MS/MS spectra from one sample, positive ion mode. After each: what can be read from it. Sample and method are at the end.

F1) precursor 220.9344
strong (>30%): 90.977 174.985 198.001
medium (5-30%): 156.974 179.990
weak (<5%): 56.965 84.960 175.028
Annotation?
Likely inorganic or metal-containing ion. (p = 0.80). RT = 3.4 min

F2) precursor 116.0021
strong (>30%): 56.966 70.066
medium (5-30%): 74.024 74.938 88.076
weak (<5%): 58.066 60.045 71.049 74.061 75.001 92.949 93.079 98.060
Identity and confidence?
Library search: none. Formula: undetermined. RT = 3.4 min

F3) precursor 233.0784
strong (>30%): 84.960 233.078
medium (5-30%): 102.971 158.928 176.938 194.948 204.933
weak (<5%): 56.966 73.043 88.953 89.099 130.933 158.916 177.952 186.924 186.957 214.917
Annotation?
Likely inorganic or metal-containing ion. (p = 0.80). RT = 3.4 min

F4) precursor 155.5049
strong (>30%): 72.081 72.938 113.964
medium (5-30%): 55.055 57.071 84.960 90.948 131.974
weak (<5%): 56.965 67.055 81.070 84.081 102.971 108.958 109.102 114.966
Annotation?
Likely inorganic or metal-containing ion. A better scan would help confirm this. (p = 0.78). RT = 3.4 min

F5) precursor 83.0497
strong (>30%): 55.055 [C4H7+ loss of CO]
medium (5-30%): 71.021 71.030
Annotation?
Ion C5H7O+, likely [M+H]+ of C5H6O; structure open. A better scan would help confirm this. (p = 0.81). RT = 3.4 min

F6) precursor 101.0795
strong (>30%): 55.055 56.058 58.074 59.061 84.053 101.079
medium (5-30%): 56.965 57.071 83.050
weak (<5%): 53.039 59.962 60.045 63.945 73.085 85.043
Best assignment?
Tentative composition C5H10NO+. What was isolated is the M+1 isotope of that ion. RT = 3.5 min

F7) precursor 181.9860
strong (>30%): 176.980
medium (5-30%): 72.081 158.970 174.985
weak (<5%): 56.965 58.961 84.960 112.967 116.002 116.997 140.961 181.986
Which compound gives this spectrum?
Likely inorganic or metal-containing ion. (p = 0.80). RT = 3.5 min

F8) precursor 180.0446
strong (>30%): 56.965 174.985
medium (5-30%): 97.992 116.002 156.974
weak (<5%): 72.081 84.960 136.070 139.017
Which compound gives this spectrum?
Reads as calcium adduct ion (CaC6H10N3O+). (p = 0.59). RT = 3.5 min

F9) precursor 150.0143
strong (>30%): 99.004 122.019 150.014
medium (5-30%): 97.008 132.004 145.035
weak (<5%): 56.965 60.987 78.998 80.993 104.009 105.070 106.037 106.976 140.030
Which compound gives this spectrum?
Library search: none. Formula: undetermined. Neutral losses: H2O to 132.004, CO to 122.019. RT = 3.5 min

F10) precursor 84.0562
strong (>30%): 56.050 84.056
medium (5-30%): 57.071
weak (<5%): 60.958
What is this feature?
Ion C3H6N3+, likely [M+H]+ of C3H5N3; structure open. RT = 3.5 min

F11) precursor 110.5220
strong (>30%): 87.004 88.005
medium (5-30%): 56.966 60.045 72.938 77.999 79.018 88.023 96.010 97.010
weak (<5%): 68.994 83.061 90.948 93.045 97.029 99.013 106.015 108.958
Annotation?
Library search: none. Formula: undetermined. RT = 3.5 min

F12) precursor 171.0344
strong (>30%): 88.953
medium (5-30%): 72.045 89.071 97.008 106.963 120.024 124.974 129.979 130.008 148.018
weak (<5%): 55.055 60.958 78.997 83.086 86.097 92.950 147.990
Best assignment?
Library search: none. Formula: undetermined. RT = 3.5 min

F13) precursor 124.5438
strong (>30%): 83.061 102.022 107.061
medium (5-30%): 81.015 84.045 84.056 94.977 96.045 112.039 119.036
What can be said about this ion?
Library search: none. Formula: undetermined. RT = 3.6 min

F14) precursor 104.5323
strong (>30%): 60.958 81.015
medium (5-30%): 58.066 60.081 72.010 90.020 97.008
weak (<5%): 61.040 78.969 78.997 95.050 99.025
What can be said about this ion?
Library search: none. Formula: undetermined. RT = 3.6 min

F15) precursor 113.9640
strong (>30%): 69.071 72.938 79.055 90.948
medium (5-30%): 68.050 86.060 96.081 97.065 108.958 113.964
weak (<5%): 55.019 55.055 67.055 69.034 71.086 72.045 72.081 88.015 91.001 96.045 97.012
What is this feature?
Reads as iron adduct ion (FeC2H4NO+). (p = 0.97). RT = 3.6 min

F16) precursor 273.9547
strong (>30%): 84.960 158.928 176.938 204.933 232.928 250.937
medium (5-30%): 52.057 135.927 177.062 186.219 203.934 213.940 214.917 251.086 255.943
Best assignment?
Likely inorganic or metal-containing ion. (p = 0.80). RT = 3.6 min

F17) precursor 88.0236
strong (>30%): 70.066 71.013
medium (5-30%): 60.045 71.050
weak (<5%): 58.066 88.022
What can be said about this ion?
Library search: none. Formula: undetermined. RT = 3.6 min

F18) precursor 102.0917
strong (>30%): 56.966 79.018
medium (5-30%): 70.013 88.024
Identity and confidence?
Tentative composition C5H12NO+. This ion alone may not settle the call. Some main peaks are unassigned, so the spectrum may be mixed. RT = 3.6 min

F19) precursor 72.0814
strong (>30%): 55.055 [C4H7+ loss of NH3] 72.081 [precursor]
medium (5-30%): 57.058
weak (<5%): 53.597 55.019
Identity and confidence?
Tentative composition C4H10N+. (p = 0.87). RT = 3.6 min

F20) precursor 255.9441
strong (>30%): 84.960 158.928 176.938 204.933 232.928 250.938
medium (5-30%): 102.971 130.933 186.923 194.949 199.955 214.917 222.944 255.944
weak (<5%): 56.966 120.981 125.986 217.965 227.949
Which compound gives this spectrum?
Likely inorganic or metal-containing ion. (p = 0.80). RT = 3.6 min

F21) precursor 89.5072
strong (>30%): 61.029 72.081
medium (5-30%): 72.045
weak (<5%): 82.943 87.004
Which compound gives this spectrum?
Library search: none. Formula: undetermined. RT = 3.6 min

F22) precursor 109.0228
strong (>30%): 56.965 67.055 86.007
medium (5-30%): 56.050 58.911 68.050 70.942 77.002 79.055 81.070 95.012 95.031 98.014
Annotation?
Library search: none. Formula: undetermined. RT = 3.6 min

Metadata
Acquired on: Q Exactive Plus
Preparation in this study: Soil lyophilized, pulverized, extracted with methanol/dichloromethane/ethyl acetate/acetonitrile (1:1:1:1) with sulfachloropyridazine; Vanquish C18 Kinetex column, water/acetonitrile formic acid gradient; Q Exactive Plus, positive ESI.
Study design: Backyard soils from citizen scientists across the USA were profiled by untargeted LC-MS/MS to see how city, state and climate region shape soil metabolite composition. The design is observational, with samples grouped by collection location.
Setting: city: Blue Springs
State: MO
Material: backyard soil
Method: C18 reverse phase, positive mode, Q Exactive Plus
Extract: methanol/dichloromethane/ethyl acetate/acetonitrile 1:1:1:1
Data set: Universtiy of Oklahoma USA soils 2019
